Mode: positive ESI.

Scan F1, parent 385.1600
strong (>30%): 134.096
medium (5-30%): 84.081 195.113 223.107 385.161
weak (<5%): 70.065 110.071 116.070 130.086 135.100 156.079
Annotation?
Tentative composition C17H25N2O8+. Another ion of the same compound would help confirm this. Retention 0.5 min.
Fragment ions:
385.161: C17H25N2O8+ precursor
223.107: C11H15N2O3+
195.113: C10H15N2O2+
134.096: C9H12N+
130.086: C6H12NO2+
84.081: C5H10N+
70.065: C4H8N+

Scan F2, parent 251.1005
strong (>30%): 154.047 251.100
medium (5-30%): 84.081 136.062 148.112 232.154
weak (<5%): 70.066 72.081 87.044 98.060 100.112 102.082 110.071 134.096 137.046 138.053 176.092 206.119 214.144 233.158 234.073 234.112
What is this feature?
Likely formula C10H16N2O4 ([M+Na]+, ion C10H16N2NaO4+). A better scan would help confirm this. Retention 0.5 min.
Fragment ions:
251.100: C10H16N2NaO4+ precursor
234.073: C10H13NNaO4+ loss of NH3
176.092: C7H14NO4+ loss of C3H2NNa
154.047: C5H9NNaO3+ loss of C5H7NO
138.053: C5H9NNaO2+
134.096: C9H12N+
100.112: C6H14N+
98.060: C5H8NO+
87.044: C4H7O2+
84.081: C5H10N+
72.081: C4H10N+
70.066: C4H8N+

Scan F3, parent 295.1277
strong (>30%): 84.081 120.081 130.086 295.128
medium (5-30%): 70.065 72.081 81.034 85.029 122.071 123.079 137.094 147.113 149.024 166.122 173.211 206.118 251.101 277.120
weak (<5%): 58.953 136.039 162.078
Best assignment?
Likely formula C14H18N2O5 ([M+H]+, ion C14H19N2O5+). Retention 0.5 min.
Structure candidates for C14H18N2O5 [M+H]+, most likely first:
0.33 2-[(5-amino-1-carboxypentyl)carbamoyl]benzoic acid, NCCCCC(NC(=O)c1ccccc1C(=O)O)C(=O)O
0.08 2-[[(5S)-5-amino-5-carboxypentyl]carbamoyl]benzoic acid, NC(CCCCNC(=O)c1ccccc1C(=O)O)C(=O)O
0.59 other
Fragment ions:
295.128: C14H19N2O5+ precursor
206.118: C12H16NO2+ loss of C2H3NO3
166.122: C10H16NO+
149.024: C8H5O3+
147.113: C6H15N2O2+
136.039: C7H6NO2+
130.086: C6H12NO2+
120.081: C8H10N+
85.029: C4H5O2+
84.081: C5H10N+
81.034: C5H5O+
72.081: C4H10N+
70.065: C4H8N+

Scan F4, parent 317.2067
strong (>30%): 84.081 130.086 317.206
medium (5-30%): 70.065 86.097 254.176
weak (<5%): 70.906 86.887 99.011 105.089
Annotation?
Likely formula C15H28N2O5 ([M+H]+, ion C15H29N2O5+). Class: Carboxylic acids and derivatives. Retention 0.5 min.
Structure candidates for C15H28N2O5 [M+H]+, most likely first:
0.30 9-[[(5S)-5-amino-5-carboxypentyl]amino]-9-oxononanoic acid, NC(CCCCNC(=O)CCCCCCCC(=O)O)C(=O)O
0.09 9-[[(1S)-5-amino-1-carboxypentyl]amino]-9-oxononanoic acid, NCCCCC(NC(=O)CCCCCCCC(=O)O)C(=O)O (in silico)
0.61 other
Fragment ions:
317.206: C15H29N2O5+ precursor
254.176: C14H24NO3+ loss of CH5NO2
130.086: C6H12NO2+
86.097: C5H12N+
84.081: C5H10N+
70.065: C4H8N+

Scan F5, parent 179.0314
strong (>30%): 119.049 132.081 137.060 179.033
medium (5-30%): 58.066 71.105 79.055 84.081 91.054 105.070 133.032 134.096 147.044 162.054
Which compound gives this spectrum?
Tentative composition C7H8NaO4+. Another ion of the same compound would help confirm this. Retention 0.6 min.

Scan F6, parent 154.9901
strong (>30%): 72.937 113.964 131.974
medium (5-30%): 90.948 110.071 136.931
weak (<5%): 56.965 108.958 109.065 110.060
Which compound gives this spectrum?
Likely inorganic or metal-containing ion. Retention 0.6 min.

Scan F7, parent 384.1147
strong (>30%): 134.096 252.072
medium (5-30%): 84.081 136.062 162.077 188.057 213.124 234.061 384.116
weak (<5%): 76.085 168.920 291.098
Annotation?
[M+H]+ of C14H17N5O8; best candidate, uncertain: S-N6-succinyladenosine, O=C(O)CC(Nc1ncnc2c1ncn2C1OC(CO)C(O)C1O)C(=O)O. Retention 0.6 min.
Structure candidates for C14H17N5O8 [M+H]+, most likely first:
0.62 S-N6-succinyladenosine, O=C(O)CC(Nc1ncnc2c1ncn2C1OC(CO)C(O)C1O)C(=O)O
0.38 other
Fragment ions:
384.116: C14H18N5O8+ precursor
252.072: C9H10N5O4+
188.057: C8H6N5O+
162.077: C7H8N5+
136.062: C5H6N5+
134.096: C9H12N+
84.081: C5H10N+

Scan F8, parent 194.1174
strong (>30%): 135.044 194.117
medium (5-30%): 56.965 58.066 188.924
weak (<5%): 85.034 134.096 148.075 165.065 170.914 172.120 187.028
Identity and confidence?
[M]+ of C11H16NO2; a weak lead is (4-carboxyphenyl)methyl-trimethylazanium, C[N+](C)(C)Cc1ccc(C(=O)O)cc1 or something close to it. Retention 0.6 min.
Structure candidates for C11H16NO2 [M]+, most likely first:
0.48 (4-carboxyphenyl)methyl-trimethylazanium, C[N+](C)(C)Cc1ccc(C(=O)O)cc1
0.06 (3-carboxyphenyl)methyl-trimethylazanium, C[N+](C)(C)Cc1cccc(C(=O)O)c1
0.46 other
Fragment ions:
194.117: C11H16NO2+ precursor
135.044: C8H7O2+ loss of C3H9N
58.066: C3H8N+

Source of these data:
Species: Mus musculus
MS platform: Q Exactive
Preparation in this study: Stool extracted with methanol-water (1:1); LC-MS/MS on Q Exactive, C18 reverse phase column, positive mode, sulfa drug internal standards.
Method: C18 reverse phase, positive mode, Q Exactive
Sleep: ad libitum
Time: post stress
Extract: methanol-water (1:1)
Treatment: MV
Material: stool
Latitude and longitude as deposited: 42.06 N, 87.67 W
Strain: C57BL/6N
Title: ONR Primary - Stool
